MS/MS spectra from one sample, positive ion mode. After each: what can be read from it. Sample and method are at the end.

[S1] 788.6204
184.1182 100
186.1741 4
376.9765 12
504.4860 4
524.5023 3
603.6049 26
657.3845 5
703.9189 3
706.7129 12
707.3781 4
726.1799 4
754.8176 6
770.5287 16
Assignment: Ion formula probably C44H87NO8P+. Some main peaks are unassigned, so the spectrum may be mixed. tR 0.4 min.

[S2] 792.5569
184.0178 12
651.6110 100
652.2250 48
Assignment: Ion formula probably C45H79NO8P+. Some main peaks are unassigned, so the spectrum may be mixed. tR 19.6 min.

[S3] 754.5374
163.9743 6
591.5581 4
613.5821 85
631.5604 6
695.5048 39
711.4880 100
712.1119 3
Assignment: Composition C40H78NNaO8P+; not identified further. A better scan would help confirm this. tR 21.9 min.

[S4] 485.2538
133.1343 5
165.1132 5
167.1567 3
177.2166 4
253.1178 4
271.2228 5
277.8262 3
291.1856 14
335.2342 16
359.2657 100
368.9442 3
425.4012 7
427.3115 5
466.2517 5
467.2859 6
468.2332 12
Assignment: Tentative formulas, best first: C22H38N4O6P+, score 0.15. tR 7.3 min.

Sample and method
Sample origin: Homo sapiens
Instrument: LTQ Orbitrap Velos
Preparation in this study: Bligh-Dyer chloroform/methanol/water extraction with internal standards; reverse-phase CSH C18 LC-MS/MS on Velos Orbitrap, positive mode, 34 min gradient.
Sample: material: cells; strain: HEK293T; time: 48 h; treatment: viral protein NSP13 plasmid
Dataset: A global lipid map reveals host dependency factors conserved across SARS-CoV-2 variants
